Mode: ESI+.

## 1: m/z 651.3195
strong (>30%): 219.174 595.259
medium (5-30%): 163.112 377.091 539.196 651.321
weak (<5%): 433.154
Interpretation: Ranked ion formulas (unconfirmed): C30H51O15+ 0.80. Top candidate: [M+H]+ of C30H50O15. Assuming C30H51O15+: main product ions: 595.259 C26H43O15+, 539.196 C22H35O15+, 377.091 C11H21O14+, 219.174 C15H23O+, 163.112 C11H15O+. Precursor loses C4H8 to 595.259. Retention 7.2 min.

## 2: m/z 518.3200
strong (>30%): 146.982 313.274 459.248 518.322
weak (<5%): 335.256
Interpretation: Tentatively the lipid LPC 16:0 (C24H50NO7P, [M+Na]+). Retention 7.2 min.
Peaks: 146.982 = C2H5NaO4P+; 313.274 = C19H37O3+; 459.248 = C21H41NaO7P+ (loss of C3H9N); 518.322 = C24H50NNaO7P+ (precursor)

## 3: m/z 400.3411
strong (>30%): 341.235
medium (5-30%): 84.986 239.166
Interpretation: The ion is C23H46NO4+. This scan alone may not settle the call. Some main peaks are unassigned, so the spectrum may be mixed. Retention 7.2 min.

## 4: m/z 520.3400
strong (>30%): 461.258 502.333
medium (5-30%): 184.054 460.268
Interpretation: Ion formula probably C26H51NO7P+. This scan alone may not settle the call. Retention 7.2 min.

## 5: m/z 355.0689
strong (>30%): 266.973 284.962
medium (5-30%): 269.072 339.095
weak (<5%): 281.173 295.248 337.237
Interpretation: Likely siloxane background ion. This scan alone may not settle the call. Retention 7.4 min.

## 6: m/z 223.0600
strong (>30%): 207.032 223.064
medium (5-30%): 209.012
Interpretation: Likely siloxane background ion. Retention 7.5 min.

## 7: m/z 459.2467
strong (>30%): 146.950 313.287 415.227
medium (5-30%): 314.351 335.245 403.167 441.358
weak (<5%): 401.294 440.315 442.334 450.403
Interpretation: Ion formula probably C21H41NaO7P+. This scan alone may not settle the call. Retention 7.6 min.

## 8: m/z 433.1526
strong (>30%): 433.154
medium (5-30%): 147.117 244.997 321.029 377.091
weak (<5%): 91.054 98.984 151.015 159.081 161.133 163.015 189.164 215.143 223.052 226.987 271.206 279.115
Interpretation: Ranked ion formulas (unconfirmed): C19H31O7P2+ 0.46; C24H27NaO4P+ 0.13. Precursor loses C4H8 to 377.091. By mass alone: 161.133 C12H17+, 147.117 C11H15+. Retention 7.7 min.

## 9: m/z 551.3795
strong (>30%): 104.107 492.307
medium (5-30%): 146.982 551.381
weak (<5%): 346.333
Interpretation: Precursor loses C3H9N to 492.307. By mass alone: 104.107 C5H14NO+. Commonly read as 104.107 (choline), though other structures fit. Retention 7.7 min.

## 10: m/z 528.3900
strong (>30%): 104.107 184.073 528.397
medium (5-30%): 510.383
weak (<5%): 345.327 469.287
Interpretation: Ranked ion formulas (unconfirmed): C28H55N3O4P+ 0.08. By mass alone: 104.107 C5H14NO+. Commonly read as 104.107 (choline), though other structures fit. Retention 7.7 min.

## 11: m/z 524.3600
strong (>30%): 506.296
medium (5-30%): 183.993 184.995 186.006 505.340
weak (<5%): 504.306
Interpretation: Ion formula probably C26H53NO7P+. The selected precursor is its M+2 isotope peak. Retention 7.7 min.

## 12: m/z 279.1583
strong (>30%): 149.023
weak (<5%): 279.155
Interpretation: [M+H]+ of C16H22O4; a weak lead is Dibutyl phthalate, CCCCOC(=O)c1ccccc1C(=O)OCCCC or something close to it. Class: Benzene and substituted derivatives. Retention 7.7 min.
Ranked candidates for C16H22O4 [M+H]+: Dibutyl phthalate, CCCCOC(=O)c1ccccc1C(=O)OCCCC, p=52%; Diisobutyl phthalate, CC(C)COC(=O)c1ccccc1C(=O)OCC(C)C, p=7%; MEHP, CCCCC(CC)COC(=O)c1ccccc1C(=O)O, p=5%; none of these, p=36%
Peaks: 149.023 = C8H5O3+

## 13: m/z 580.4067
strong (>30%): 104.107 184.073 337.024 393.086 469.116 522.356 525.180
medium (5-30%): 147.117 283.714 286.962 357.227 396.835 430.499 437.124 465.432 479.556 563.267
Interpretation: Ion formula probably C28H59N3O7P+. This scan alone may not settle the call. Some main peaks are unassigned, so the spectrum may be mixed. Retention 7.8 min.

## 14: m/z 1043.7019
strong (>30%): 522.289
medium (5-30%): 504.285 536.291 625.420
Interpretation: The ion is C52H105N2O14P2+. This scan alone may not settle the call. Some main peaks are unassigned, so the spectrum may be mixed. Retention 7.8 min.

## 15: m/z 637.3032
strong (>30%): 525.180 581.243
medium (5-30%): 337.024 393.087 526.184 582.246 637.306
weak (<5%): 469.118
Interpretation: Ion formula probably C33H51O8P2+. Retention 7.8 min.
Ranked candidates for C33H50O8P2 [M+H]+: CC(C)(C)c1ccc(OP2(=O)OCC3(CO2)COP(=O)(Oc2ccc(C(C)(C)C)cc2C(C)(C)C)OC3)c(C(C)(C)C)c1, p=47%; none of these, p=53%
Peaks: 337.024 = C11H15O8P2+; 393.087 = C15H23O8P2+; 469.118 = C21H27O8P2+; 525.180 = C25H35O8P2+; 581.243 = C29H43O8P2+ (loss of C4H8); 637.306 = C33H51O8P2+ (precursor)

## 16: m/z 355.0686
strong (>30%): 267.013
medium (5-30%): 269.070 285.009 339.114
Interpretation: Likely siloxane background ion. This scan alone may not settle the call. Retention 7.8 min.

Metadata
Sample origin: Homo sapiens
Mass spectrometer: LTQ Velos ETD
This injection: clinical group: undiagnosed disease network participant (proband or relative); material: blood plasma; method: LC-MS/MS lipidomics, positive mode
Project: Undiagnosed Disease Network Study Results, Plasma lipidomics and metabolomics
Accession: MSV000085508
